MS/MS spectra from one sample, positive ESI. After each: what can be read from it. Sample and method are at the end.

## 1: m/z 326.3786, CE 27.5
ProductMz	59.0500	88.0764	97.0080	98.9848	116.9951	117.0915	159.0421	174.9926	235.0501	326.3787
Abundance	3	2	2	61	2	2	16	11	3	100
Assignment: Tentative composition C22H48N+. Elutes at 17.9 min.

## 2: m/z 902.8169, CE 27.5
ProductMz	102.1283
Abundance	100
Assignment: Tentative composition C57H108NO6+. Confidence 0.56. Elutes at 18.0 min.

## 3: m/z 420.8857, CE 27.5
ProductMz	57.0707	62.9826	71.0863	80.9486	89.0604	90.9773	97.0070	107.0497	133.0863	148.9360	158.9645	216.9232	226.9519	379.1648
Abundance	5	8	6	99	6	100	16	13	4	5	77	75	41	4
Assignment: Reads as inorganic or metal-containing ion. Confidence 0.80. Elutes at 17.9 min.

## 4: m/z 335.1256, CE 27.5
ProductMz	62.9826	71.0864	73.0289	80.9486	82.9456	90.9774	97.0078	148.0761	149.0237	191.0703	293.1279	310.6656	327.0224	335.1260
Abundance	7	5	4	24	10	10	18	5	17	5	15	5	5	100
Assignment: Composition C19H20NaO4+; not identified further. This ion alone may not settle the call. Elutes at 18.0 min.

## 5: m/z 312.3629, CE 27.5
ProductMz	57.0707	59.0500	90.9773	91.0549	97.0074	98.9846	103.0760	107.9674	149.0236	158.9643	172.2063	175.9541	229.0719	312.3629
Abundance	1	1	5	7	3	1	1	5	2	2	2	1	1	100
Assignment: Fragments with one fitting formula: 172.2063 C11H26N+, 103.0760 C5H11O2+, 91.0549 C7H7+, 59.0500 C3H7O+, 57.0707 C4H9+. Possible markers: 91.0549 (benzyl or tropylium). Elutes at 17.9 min.

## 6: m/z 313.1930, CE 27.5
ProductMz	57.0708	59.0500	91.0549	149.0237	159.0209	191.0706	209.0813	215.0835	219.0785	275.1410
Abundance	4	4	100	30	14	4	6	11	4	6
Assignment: Fragments with one fitting formula: 91.0549 C7H7+. Possible markers: 91.0549 (benzyl or tropylium). Ranked ion formulas (unconfirmed): C17H30O3P+ (score 0.36, explains 67%). The spectrum may be mixed. Elutes at 17.9 min.

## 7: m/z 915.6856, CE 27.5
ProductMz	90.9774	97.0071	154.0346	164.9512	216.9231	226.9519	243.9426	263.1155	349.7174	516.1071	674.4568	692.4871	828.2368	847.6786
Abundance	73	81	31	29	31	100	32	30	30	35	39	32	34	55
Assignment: Composition C57H96KO6+; not identified further. This ion alone may not settle the call. Much of the strong signal is not assigned to this ion. Elutes at 17.9 min.

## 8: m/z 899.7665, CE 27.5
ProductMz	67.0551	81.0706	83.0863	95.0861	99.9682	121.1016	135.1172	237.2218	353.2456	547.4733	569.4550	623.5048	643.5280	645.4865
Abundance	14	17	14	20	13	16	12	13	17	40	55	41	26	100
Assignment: Tentative composition C55H104NaO7+. Class: Glycerolipids. Confidence 0.80. The spectrum may be mixed. Elutes at 17.9 min.
Peak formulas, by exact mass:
- 67.0551 = C5H7+
- 81.0706 = C6H9+
- 83.0863 = C6H11+
- 95.0861 = C7H11+
- 121.1016 = C9H13+
- 135.1172 = C10H15+
- 237.2218 = C16H29O+
- 569.4550 = C35H62NaO4+
- 643.5280 = C39H72NaO5+

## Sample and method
Organism or sample type: Homo sapiens
Mass spectrometer: Thermo Q Exactive Orbitrap
Study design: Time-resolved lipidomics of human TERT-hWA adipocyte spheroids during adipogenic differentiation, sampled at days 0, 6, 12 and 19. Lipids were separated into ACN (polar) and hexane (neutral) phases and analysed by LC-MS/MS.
Strain: TERT-hWA
Time: day 12
Treatment: adipogenic differentiation cocktail
Material: Adipocyte spheroids
Extract: hexane phase
Method: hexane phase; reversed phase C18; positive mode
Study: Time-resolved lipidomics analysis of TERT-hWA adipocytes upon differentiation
